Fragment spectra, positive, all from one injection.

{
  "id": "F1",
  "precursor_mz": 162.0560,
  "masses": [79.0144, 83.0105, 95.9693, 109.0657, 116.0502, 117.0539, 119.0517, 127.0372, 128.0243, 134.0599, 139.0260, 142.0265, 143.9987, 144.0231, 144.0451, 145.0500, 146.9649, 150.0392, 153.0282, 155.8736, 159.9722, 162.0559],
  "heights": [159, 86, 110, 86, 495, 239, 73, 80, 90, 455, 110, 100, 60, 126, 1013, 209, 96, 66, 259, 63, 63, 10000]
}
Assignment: C9H8NO2+; most likely C9H7NO2 as [M+H]+. No structure assigned. This scan alone may not settle the call. Retention 93 s.
Ranked candidates for C9H7NO2 [M+H]+: quinoline-2,6-diol, Oc1ccc2nc(O)ccc2c1 (12%); Quinoline-4,8-diol, Oc1ccnc2c(O)cccc12 (6%); Indole-3-carboxylic acid, O=C(O)c1c[nH]c2ccccc12 (5%); none of these (77%)
Peaks: 116.0502 = C8H6N+ (CH2O2 lost); 119.0517 = C8H7O+ (HNCO lost); 134.0599 = C8H8NO+ (CO lost); 144.0451 = C9H6NO+ (H2O lost); 162.0559 = precursor

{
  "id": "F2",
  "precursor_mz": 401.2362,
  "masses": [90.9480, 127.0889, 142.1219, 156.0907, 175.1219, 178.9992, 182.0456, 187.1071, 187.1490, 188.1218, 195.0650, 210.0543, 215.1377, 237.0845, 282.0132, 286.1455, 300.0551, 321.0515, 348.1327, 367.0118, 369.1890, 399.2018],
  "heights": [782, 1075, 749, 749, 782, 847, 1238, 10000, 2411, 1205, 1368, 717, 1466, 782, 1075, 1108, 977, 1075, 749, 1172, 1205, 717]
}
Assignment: Tentative composition C18H33N4O6+. This scan alone may not settle the call. Retention 99 s.
Peaks: 127.0889 = C6H11N2O+; 182.0456 = C8H8NO4+; 187.1071 = C8H15N2O3+; 187.1490 = C14H19+; 237.0845 = C6H13N4O6+; 286.1455 = C17H20NO3+

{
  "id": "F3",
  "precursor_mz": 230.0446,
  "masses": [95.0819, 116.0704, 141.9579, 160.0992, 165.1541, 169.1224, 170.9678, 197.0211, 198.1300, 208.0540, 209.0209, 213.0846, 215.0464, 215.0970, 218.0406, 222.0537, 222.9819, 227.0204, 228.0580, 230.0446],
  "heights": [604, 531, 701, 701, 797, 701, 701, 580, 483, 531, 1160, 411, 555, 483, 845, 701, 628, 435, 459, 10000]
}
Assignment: The ion is C10H9NNaO4+. This ion alone may not settle the call. Retention 91 s.

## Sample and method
Source: Homo sapiens
Instrument: impact
Study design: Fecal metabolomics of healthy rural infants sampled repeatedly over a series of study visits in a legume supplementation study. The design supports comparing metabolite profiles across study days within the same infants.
Sample: material: feces; time: day 2; clinical group: healthy; method: C18 reverse phase, ESI positive, Maxis Impact HD; extract: ethanol-water (9:1)
Study: Malawi Legume Study
